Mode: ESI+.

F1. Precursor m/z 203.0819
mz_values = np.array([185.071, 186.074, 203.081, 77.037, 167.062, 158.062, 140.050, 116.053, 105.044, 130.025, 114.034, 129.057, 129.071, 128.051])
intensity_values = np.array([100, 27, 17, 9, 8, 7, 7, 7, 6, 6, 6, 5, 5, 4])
[M+H]+ of C11H10N2O2, probably Vasicinone, O=c1c2ccccc2nc2n1CCC2O. Class: Diazanaphthalenes. This scan alone may not settle the call. Confidence 0.81. Eluted at 10.3 min.
Possible structures for C11H10N2O2 [M+H]+ (probability): Vasicinone, O=c1c2ccccc2nc2n1CCC2O (0.81); none of these (0.19)
Peaks: 203.081 C11H11N2O2+ (precursor); 185.071 C11H9N2O+ (loss of H2O); 140.050 C10H6N+ (loss of CH5NO2); 129.071 C10H9+ (loss of CH2N2O2)

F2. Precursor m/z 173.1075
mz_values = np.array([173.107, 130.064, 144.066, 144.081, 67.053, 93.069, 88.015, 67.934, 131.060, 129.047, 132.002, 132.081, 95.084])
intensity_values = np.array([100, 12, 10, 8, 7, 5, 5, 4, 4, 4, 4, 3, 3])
Tentative composition C11H13N2+. Eluted at 10.4 min.

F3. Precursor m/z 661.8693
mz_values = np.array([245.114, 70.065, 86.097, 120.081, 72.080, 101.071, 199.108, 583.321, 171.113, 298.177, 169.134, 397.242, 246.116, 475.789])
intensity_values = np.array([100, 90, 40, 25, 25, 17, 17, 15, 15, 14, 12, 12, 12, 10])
Small ions: 169.134 C9H17N2O+, 120.081 C8H10N+, 101.071 C4H9N2O+, 86.097 C5H12N+, 72.080 C4H10N+, 70.065 C4H8N+. Commonly read as 120.081 (phenylalanine immonium), 86.097 (leucine or isoleucine immonium), 70.065 (proline immonium), though other structures fit. Formula: undetermined. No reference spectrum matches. Eluted at 10.3 min.

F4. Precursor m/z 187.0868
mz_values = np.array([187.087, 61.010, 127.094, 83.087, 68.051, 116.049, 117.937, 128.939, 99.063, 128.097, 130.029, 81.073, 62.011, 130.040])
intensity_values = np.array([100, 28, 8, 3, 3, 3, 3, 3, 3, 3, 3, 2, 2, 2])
Tentative composition C11H11N2O+. This scan alone may not settle the call. Eluted at 10.4 min.

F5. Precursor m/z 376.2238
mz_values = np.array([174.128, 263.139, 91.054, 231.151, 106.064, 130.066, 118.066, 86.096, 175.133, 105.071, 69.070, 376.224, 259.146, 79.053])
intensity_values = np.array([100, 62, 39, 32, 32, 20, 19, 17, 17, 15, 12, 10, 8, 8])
Tentative composition C20H30N3O4+. Class: Carboxylic acids and derivatives. Confidence 0.88. Eluted at 10.4 min.
Peaks: 376.224 C20H30N3O4+ (precursor); 263.139 C14H19N2O3+; 174.128 C12H16N+; 130.066 C9H8N+; 118.066 C8H8N+; 106.064 C7H8N+; 105.071 C8H9+; 91.054 C7H7+; 86.096 C5H12N+; 79.053 C6H7+; 69.070 C5H9+

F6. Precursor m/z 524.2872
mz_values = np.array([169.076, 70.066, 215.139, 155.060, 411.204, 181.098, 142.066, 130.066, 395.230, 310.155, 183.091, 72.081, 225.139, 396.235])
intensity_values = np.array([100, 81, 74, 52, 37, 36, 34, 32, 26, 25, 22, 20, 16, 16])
Small ions: 72.081 C4H10N+, 70.066 C4H8N+. Commonly read as 70.066 (proline immonium), though other structures fit. Formula: undetermined. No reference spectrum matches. Eluted at 10.3 min.

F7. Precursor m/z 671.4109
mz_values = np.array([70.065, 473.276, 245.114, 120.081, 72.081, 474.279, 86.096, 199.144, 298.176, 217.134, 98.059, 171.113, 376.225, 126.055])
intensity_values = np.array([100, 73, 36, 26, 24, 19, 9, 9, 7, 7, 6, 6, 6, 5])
Tentative composition C35H55N6O7+. Confidence 0.52. Eluted at 10.3 min.
Possible structures for C35H54N6O7 [M+H]+ (probability): CC(C)CC(NC(=O)C(Cc1ccccc1)NC(=O)C1CCCN1C(=O)C1CCCN1C(=O)C(NC(=O)C(N)C(C)C)C(C)C)C(=O)O (0.13); none of these (0.87)
Peaks: 473.276 C25H37N4O5+; 298.176 C14H24N3O4+; 217.134 C13H17N2O+; 199.144 C10H19N2O2+; 171.113 C8H15N2O2+; 126.055 C6H8NO2+; 120.081 C8H10N+; 98.059 C5H8NO+; 86.096 C5H12N+; 72.081 C4H10N+; 70.065 C4H8N+

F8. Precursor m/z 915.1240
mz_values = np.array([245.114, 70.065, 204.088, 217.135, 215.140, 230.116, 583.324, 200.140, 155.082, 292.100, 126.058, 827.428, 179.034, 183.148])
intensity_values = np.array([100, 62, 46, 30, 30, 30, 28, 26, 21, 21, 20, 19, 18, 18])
Small ions: 155.082 C7H11N2O2+, 70.065 C4H8N+. Commonly read as 70.065 (proline immonium), though other structures fit. Formula: undetermined. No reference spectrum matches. Eluted at 10.3 min.

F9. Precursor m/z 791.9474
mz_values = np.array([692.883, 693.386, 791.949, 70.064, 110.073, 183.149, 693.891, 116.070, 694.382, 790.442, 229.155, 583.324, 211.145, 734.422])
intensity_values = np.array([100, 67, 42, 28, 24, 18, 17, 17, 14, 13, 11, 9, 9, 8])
Small ions: 116.070 C5H10NO2+. Formula: undetermined. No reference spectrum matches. Eluted at 10.4 min.

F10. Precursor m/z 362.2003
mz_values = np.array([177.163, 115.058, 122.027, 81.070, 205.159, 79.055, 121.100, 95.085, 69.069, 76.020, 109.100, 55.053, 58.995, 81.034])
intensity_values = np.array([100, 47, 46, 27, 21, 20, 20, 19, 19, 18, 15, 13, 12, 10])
Tentative composition C17H32NO5S+. This scan alone may not settle the call. Confidence 0.83. Eluted at 10.4 min.
Peaks: 205.159 C14H21O+; 177.163 C13H21+; 122.027 C3H8NO2S+; 115.058 C6H11S+; 95.085 C7H11+; 81.070 C6H9+; 81.034 C5H5O+; 79.055 C6H7+; 58.995 C2H3S+

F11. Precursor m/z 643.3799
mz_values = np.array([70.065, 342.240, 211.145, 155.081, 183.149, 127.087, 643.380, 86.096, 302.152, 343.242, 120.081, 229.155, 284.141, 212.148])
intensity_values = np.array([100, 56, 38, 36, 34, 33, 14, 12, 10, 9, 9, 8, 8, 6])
[M+H]+ of C33H50N6O7; a weak lead is CCC(C)C(NC(=O)C1CCCN1C(=O)C(Cc1ccccc1)NC(=O)C1CCCN1C(=O)CN)C(=O)NC(CC(C)C)C(=O)O or something close to it. Confidence 0.51. Eluted at 10.3 min.
Possible structures for C33H50N6O7 [M+H]+ (probability): CCC(C)C(NC(=O)C(NC(=O)C1CCCN1C(=O)C(Cc1ccccc1)NC(=O)C1CCCN1C(=O)CN)C(C)CC)C(=O)O (0.20); CCC(C)C(NC(=O)C1CCCN1C(=O)C(Cc1ccccc1)NC(=O)C1CCCN1C(=O)CN)C(=O)NC(CC(C)C)C(=O)O (0.08); none of these (0.72)
Peaks: 643.380 C33H51N6O7+ (precursor); 342.240 C17H32N3O4+; 284.141 C16H18N3O2+; 229.155 C11H21N2O3+; 211.145 C11H19N2O2+; 183.149 C10H19N2O+; 155.081 C7H11N2O2+; 127.087 C6H11N2O+; 120.081 C8H10N+; 86.096 C5H12N+; 70.065 C4H8N+

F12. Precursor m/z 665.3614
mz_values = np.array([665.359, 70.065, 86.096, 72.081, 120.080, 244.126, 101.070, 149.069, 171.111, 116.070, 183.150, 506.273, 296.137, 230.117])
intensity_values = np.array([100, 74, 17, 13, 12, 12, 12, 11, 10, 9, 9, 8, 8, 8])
Small ions: 120.080 C8H10N+, 116.070 C5H10NO2+, 86.096 C5H12N+, 72.081 C4H10N+, 70.065 C4H8N+. Commonly read as 120.080 (phenylalanine immonium), 86.096 (leucine or isoleucine immonium), 70.065 (proline immonium), though other structures fit. Formula: undetermined. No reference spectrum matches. Eluted at 10.3 min.

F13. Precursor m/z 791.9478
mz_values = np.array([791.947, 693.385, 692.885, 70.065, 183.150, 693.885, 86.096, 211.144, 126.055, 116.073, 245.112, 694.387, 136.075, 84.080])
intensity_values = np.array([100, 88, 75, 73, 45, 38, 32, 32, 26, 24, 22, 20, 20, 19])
Small ions: 126.055 C6H8NO2+, 86.096 C5H12N+, 84.080 C5H10N+, 70.065 C4H8N+. Commonly read as 86.096 (leucine or isoleucine immonium), 84.080 (lysine or pipecolate immonium), 70.065 (proline immonium), though other structures fit. Formula: undetermined. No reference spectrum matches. Eluted at 10.4 min.

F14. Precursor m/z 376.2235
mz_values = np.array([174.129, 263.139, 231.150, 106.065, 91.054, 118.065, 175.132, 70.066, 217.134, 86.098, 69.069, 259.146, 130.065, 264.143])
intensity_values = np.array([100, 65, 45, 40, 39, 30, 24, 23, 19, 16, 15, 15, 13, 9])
Tentative composition C20H30N3O4+. Class: Carboxylic acids and derivatives. Confidence 0.88. Eluted at 10.3 min.
Peaks: 263.139 C14H19N2O3+; 231.150 C14H19N2O+; 217.134 C13H17N2O+; 174.129 C12H16N+; 130.065 C9H8N+; 118.065 C8H8N+; 106.065 C7H8N+; 91.054 C7H7+; 70.066 C4H8N+; 69.069 C5H9+

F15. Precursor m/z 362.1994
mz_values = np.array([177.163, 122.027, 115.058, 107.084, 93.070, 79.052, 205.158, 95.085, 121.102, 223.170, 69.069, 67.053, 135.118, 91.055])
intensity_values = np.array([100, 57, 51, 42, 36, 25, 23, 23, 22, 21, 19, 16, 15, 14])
Tentative composition C17H32NO5S+. This scan alone may not settle the call. Confidence 0.83. Eluted at 10.4 min.
Peaks: 223.170 C14H23O2+; 177.163 C13H21+; 135.118 C10H15+; 122.027 C3H8NO2S+; 121.102 C9H13+; 115.058 C6H11S+; 95.085 C7H11+; 93.070 C7H9+; 91.055 C7H7+

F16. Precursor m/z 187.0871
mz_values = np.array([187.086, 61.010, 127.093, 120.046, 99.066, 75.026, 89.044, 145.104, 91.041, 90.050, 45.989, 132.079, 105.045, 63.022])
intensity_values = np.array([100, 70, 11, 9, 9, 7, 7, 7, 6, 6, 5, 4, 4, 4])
Tentative composition C11H11N2O+. Eluted at 10.4 min.

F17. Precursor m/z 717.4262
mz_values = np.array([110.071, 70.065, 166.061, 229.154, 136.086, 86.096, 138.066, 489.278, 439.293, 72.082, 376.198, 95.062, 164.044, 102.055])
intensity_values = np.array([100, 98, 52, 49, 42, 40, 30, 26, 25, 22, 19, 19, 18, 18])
Tentative composition C35H57N8O8+. This scan alone may not settle the call. Confidence 0.77. Eluted at 10.4 min.
Peaks: 489.278 C19H37N8O7+; 166.061 C7H8N3O2+; 138.066 C6H8N3O+; 136.086 C7H10N3+; 110.071 C5H8N3+; 102.055 C4H8NO2+; 86.096 C5H12N+; 72.082 C4H10N+; 70.065 C4H8N+

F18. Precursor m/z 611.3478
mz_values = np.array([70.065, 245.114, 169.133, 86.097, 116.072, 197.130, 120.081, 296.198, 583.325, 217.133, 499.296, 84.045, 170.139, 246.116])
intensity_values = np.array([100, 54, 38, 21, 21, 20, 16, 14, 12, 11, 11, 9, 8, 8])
Small ions: 120.081 C8H10N+, 86.097 C5H12N+, 70.065 C4H8N+. Commonly read as 120.081 (phenylalanine immonium), 86.097 (leucine or isoleucine immonium), 70.065 (proline immonium), though other structures fit. Formula: undetermined. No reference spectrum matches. Eluted at 10.3 min.

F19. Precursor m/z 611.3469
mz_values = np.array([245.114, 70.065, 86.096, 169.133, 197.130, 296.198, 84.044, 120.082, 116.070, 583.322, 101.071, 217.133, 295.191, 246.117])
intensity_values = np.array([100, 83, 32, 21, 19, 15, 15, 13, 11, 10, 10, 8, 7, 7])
Small ions: 120.082 C8H10N+, 116.070 C5H10NO2+, 101.071 C4H9N2O+, 86.096 C5H12N+, 84.044 C4H6NO+, 70.065 C4H8N+. Commonly read as 86.096 (leucine or isoleucine immonium), 84.044 (glutamate or glutamine fragment), 70.065 (proline immonium), though other structures fit. Formula: undetermined. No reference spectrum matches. Eluted at 10.3 min.

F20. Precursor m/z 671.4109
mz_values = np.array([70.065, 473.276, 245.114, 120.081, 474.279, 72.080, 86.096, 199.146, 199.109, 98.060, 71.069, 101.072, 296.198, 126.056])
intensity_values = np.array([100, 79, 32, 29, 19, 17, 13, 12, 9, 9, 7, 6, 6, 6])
Tentative composition C35H55N6O7+. Confidence 0.52. Eluted at 10.3 min.
Possible structures for C35H54N6O7 [M+H]+ (probability): CC(C)CC(NC(=O)C(Cc1ccccc1)NC(=O)C1CCCN1C(=O)C1CCCN1C(=O)C(NC(=O)C(N)C(C)C)C(C)C)C(=O)O (0.13); none of these (0.87)
Peaks: 473.276 C25H37N4O5+; 199.109 C9H15N2O3+; 126.056 C6H8NO2+; 120.081 C8H10N+; 101.072 C4H9N2O+; 98.060 C5H8NO+; 86.096 C5H12N+; 72.080 C4H10N+; 70.065 C4H8N+

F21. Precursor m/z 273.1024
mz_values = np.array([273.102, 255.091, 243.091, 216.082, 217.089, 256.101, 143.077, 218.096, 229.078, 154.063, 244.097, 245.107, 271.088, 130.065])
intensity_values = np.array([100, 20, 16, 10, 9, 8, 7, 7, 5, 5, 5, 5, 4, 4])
Likely formula C18H12N2O ([M+H]+, ion C18H13N2O+). Confidence 0.74. Eluted at 10.3 min.
Possible structures for C18H12N2O [M+H]+ (probability): 9-(4-hydroxyphenyl)-2,7-phenanthroline, Oc1ccc(-c2cnc3ccc4ccncc4c3c2)cc1 (0.22); Oc1ccccc1-c1cnc2ccc3ccncc3c2c1 (in silico) (0.04); none of these (0.74)
Peaks: 273.102 C18H13N2O+ (precursor); 256.101 C18H12N2+•; 255.091 C18H11N2+ (loss of H2O); 245.107 C17H13N2+ (loss of CO); 243.091 C17H11N2+ (loss of CH2O); 218.096 C16H12N+ (loss of C2HNO); 217.089 C16H11N+•; 216.082 C16H10N+ (loss of C2H3NO); 130.065 C9H8N+

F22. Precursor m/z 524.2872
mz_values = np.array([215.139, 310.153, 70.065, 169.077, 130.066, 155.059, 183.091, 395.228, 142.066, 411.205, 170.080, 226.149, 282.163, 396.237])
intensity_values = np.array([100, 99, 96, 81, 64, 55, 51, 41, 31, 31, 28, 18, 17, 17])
Small ions: 142.066 C10H8N+, 130.066 C9H8N+, 70.065 C4H8N+. Commonly read as 130.066 (indole methylene), 70.065 (proline immonium), though other structures fit. Formula: undetermined. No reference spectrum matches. Eluted at 10.3 min.

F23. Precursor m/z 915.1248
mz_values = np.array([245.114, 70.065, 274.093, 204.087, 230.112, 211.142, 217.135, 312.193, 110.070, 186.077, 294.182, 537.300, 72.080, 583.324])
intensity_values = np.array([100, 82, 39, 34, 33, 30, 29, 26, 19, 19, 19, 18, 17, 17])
Small ions: 70.065 C4H8N+. Commonly read as 70.065 (proline immonium), though other structures fit. Formula: undetermined. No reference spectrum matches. Eluted at 10.3 min.

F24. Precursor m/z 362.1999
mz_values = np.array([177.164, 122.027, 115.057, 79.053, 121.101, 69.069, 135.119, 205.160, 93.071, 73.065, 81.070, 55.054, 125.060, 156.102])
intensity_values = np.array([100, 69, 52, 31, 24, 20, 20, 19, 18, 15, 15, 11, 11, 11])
Tentative composition C17H32NO5S+. Confidence 0.85. Eluted at 10.4 min.
Peaks: 177.164 C13H21+; 156.102 C8H14NO2+; 125.060 C7H9O2+; 122.027 C3H8NO2S+; 121.101 C9H13+; 115.057 C6H11S+; 93.071 C7H9+; 81.070 C6H9+; 73.065 C4H9O+; 69.069 C5H9+; 55.054 C4H7+

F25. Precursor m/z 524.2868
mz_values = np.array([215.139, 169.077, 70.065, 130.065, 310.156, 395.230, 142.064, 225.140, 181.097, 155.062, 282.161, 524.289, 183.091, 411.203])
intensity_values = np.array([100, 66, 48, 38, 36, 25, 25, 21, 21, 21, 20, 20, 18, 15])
Small ions: 130.065 C9H8N+, 70.065 C4H8N+. Commonly read as 130.065 (indole methylene), 70.065 (proline immonium), though other structures fit. Formula: undetermined. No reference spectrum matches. Eluted at 10.3 min.

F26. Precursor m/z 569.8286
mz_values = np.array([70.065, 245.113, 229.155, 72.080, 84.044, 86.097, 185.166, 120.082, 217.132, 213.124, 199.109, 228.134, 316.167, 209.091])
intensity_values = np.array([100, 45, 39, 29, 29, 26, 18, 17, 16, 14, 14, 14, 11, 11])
Small ions: 86.097 C5H12N+, 84.044 C4H6NO+, 72.080 C4H10N+, 70.065 C4H8N+. Commonly read as 86.097 (leucine or isoleucine immonium), 84.044 (glutamate or glutamine fragment), 70.065 (proline immonium), though other structures fit. Formula: undetermined. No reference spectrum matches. Eluted at 10.4 min.

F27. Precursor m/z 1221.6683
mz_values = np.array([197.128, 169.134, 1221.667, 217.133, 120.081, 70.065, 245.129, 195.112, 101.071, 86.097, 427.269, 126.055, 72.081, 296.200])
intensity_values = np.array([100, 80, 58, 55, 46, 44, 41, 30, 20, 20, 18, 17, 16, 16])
Small ions: 120.081 C8H10N+, 101.071 C4H9N2O+, 86.097 C5H12N+, 72.081 C4H10N+, 70.065 C4H8N+. Commonly read as 120.081 (phenylalanine immonium), 86.097 (leucine or isoleucine immonium), 70.065 (proline immonium), though other structures fit. Formula: undetermined. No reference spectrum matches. Eluted at 10.3 min.

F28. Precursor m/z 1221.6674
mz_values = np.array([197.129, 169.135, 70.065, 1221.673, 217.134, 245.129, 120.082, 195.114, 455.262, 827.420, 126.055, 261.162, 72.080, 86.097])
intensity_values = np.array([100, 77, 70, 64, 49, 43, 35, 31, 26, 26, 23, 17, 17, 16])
Small ions: 120.082 C8H10N+, 86.097 C5H12N+, 70.065 C4H8N+. Commonly read as 120.082 (phenylalanine immonium), 86.097 (leucine or isoleucine immonium), 70.065 (proline immonium), though other structures fit. Formula: undetermined. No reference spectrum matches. Eluted at 10.3 min.

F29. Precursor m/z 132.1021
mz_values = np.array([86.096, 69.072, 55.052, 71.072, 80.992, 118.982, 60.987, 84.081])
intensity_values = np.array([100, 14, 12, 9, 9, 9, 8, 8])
Likely formula C6H13NO2 ([M+H]+, ion C6H14NO2+). Class: Carboxylic acids and derivatives. This scan alone may not settle the call. Confidence 0.92. Eluted at 10.3 min.
Possible structures for C6H13NO2 [M+H]+ (probability): Isoleucine, CCC(C)C(N)C(=O)O (0.26); Leucine, CC(C)CC(N)C(=O)O (0.07); Norleucine, CCCCC(N)C(=O)O (0.06); none of these (0.61)
Peaks: 86.096 C5H12N+ (loss of CH2O2); 84.081 C5H10N+ (loss of CH4O2)

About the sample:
Species: Pseudomonas aeruginosa
MS platform: timsTOF Pro
Method: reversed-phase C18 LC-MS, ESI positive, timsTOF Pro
Time: grown to OD600 about 2
Material: bacterial cell pellet
Strain: isolate F2059
Medium: LB medium
Extract: methanol
Project: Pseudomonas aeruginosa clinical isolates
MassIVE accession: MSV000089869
